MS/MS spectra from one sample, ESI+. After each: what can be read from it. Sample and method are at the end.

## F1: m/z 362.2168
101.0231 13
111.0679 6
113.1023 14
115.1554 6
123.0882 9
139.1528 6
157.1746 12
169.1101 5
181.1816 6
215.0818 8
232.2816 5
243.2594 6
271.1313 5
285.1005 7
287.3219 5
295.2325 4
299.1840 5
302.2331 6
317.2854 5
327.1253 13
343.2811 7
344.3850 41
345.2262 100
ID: Ion formula C17H32NO7+; adduct and structure open. A better scan would help confirm this. RT 9.5 min.

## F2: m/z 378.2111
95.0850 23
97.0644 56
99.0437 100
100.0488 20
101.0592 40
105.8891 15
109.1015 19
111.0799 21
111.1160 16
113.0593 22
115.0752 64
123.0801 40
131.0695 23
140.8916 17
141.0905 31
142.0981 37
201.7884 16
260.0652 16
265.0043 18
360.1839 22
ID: Best ion formula, uncertain: C17H32NO8+. A better scan would help confirm this. RT 9.6 min.
Peaks:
- 141.0905: C8H13O2+
- 131.0695: C6H11O3+
- 123.0801: C8H11O+
- 115.0752: C6H11O2+
- 113.0593: C6H9O2+
- 111.1160: C8H15+
- 111.0799: C7H11O+
- 109.1015: C8H13+
- 101.0592: C5H9O2+
- 99.0437: C5H7O2+
- 97.0644: C6H9O+
- 95.0850: C7H11+

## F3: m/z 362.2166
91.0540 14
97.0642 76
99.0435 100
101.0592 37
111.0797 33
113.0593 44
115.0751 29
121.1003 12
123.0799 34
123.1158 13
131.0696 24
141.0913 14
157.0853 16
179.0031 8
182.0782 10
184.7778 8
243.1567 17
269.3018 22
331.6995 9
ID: C17H32NO7+; most likely C17H28O7 as [M+NH4]+. No structure assigned. RT 9.3 min.
Peaks:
- 157.0853: C8H13O3+
- 141.0913: C8H13O2+
- 131.0696: C6H11O3+
- 123.1158: C9H15+
- 123.0799: C8H11O+
- 121.1003: C9H13+
- 115.0751: C6H11O2+
- 113.0593: C6H9O2+
- 111.0797: C7H11O+
- 101.0592: C5H9O2+
- 99.0435: C5H7O2+
- 97.0642: C6H9O+
- 91.0540: C7H7+

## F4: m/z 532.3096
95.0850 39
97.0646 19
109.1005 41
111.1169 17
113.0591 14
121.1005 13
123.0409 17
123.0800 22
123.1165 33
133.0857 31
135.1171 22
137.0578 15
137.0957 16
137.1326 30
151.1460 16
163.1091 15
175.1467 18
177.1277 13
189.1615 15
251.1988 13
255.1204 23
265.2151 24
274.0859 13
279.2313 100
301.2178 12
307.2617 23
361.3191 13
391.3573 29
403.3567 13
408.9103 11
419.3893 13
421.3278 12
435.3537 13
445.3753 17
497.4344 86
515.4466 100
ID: Low-mass fragments fit 137.1326 C10H17+, 137.0957 C9H13O+, 135.1171 C10H15+, 133.0857 C6H13O3+, 123.1165 C9H15+, 123.0800 C8H11O+, 121.1005 C9H13+, 113.0591 C6H9O2+, 111.1169 C8H15+, 109.1005 C8H13+, 97.0646 C6H9O+, 95.0850 C7H11+. RT 9.8 min.

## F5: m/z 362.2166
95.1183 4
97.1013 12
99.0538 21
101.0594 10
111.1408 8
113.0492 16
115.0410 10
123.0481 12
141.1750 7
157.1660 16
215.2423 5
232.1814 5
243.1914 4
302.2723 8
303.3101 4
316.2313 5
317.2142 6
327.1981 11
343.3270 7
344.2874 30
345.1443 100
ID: Ion formula C17H32NO7+; adduct and structure open. A better scan would help confirm this. RT 9.3 min.

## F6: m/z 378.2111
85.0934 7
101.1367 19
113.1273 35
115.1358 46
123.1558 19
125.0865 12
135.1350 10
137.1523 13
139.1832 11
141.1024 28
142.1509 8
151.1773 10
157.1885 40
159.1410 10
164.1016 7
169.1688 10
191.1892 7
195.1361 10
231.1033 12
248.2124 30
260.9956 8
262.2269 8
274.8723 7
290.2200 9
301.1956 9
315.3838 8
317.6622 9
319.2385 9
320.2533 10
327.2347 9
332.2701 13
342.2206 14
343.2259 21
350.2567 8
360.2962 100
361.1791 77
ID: Low-mass fragments fit 169.1688 C10H21N2+, 141.1024 C7H13N2O+. RT 9.4 min.

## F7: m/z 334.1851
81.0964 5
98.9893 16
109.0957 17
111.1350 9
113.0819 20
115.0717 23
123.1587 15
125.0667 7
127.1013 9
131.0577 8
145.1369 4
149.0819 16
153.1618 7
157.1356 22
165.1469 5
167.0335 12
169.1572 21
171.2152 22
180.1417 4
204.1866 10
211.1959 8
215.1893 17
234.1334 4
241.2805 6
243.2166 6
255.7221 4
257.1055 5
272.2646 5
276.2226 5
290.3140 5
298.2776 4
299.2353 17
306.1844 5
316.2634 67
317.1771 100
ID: Low-mass fragments fit 149.0819 C7H9N4+, 113.0819 C4H9N4+. RT 9.5 min.

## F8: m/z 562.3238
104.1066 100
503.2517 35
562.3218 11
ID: Tentatively the lipid LPC 18:0 (C26H54NO7P, [M+K]+). RT 9.2 min.
Peaks:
- 562.3218: precursor
- 503.2517: C23H45KO7P+ (C3H9N lost)
- 104.1066: C5H14NO+

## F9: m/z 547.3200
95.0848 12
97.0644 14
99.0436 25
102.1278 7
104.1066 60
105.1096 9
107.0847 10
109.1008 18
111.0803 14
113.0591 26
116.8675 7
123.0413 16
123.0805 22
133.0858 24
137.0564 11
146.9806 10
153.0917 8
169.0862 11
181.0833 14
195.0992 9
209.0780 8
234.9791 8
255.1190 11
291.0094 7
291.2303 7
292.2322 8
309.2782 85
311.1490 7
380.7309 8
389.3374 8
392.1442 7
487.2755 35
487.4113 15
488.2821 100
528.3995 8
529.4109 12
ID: Low-mass fragments fit 133.0858 C6H13O3+, 123.0805 C8H11O+, 113.0591 C6H9O2+, 111.0803 C7H11O+, 109.1008 C8H13+, 107.0847 C8H11+, 104.1066 C5H14NO+, 102.1278 C6H16N+, 99.0436 C5H7O2+, 97.0644 C6H9O+, 95.0848 C7H11+. RT 9.6 min.

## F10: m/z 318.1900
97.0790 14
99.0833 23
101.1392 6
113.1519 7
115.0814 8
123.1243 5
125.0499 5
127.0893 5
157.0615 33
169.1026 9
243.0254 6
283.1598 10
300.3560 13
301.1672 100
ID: Best ion formula, uncertain: C15H28NO6+. A better scan would help confirm this. RT 9.5 min.

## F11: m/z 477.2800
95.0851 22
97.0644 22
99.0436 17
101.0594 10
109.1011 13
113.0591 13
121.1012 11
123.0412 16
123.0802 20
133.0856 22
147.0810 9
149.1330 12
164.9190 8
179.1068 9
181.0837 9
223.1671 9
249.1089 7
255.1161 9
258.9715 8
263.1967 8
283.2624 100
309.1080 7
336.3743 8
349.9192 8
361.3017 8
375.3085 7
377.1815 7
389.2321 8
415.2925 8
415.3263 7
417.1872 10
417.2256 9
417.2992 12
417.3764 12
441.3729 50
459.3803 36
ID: Low-mass fragments fit 133.0856 C6H13O3+, 123.0802 C8H11O+, 121.1012 C9H13+, 109.1011 C8H13+, 101.0594 C5H9O2+, 99.0436 C5H7O2+, 97.0644 C6H9O+, 95.0851 C7H11+. RT 9.6 min.

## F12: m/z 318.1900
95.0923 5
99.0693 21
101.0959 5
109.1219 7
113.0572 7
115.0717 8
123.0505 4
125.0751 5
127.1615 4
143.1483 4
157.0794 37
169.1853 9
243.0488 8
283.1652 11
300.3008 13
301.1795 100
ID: Ion formula C15H28NO6+; adduct and structure open. A better scan would help confirm this. Some main peaks are unassigned, so the spectrum may be mixed. RT 9.4 min.

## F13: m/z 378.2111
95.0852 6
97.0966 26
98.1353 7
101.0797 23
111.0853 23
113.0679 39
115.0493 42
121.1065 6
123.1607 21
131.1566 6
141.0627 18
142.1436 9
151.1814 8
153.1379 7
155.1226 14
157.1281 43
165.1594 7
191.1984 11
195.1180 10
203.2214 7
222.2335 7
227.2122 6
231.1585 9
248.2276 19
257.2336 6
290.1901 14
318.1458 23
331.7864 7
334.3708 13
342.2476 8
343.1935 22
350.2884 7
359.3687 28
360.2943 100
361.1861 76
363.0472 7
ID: Best ion formula, uncertain: C17H32NO8+. A better scan would help confirm this. RT 9.6 min.

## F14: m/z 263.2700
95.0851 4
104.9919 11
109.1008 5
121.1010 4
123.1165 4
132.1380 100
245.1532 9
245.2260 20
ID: Best ion formula, uncertain: C14H35N2O2+. RT 9.7 min.
Peaks:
- 132.1380: C7H18NO+
- 123.1165: C9H15+
- 121.1010: C9H13+
- 109.1008: C8H13+
- 95.0851: C7H11+

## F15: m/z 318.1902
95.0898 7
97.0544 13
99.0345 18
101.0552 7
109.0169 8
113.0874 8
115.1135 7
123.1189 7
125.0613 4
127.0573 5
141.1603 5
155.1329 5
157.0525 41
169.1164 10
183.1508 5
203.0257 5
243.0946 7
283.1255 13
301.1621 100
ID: Best ion formula, uncertain: C15H28NO6+. A better scan would help confirm this. RT 9.7 min.

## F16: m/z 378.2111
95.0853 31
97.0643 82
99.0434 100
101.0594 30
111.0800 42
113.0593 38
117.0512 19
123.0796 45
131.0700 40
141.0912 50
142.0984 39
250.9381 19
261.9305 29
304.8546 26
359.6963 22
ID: Best ion formula, uncertain: C17H32NO8+. This spectrum alone may not be enough to confirm it. RT 9.2 min.
Peaks:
- 141.0912: C8H13O2+
- 131.0700: C6H11O3+
- 123.0796: C8H11O+
- 113.0593: C6H9O2+
- 111.0800: C7H11O+
- 101.0594: C5H9O2+
- 99.0434: C5H7O2+
- 97.0643: C6H9O+
- 95.0853: C7H11+

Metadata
MS platform: LTQ Velos ETD
Preparation in this study: Plasma extracted with MPLEx (chloroform/methanol 2:1); lipids analysed by UPLC CSH column, ESI positive mode, Velos-ETD Orbitrap with HCD/CID fragmentation.
This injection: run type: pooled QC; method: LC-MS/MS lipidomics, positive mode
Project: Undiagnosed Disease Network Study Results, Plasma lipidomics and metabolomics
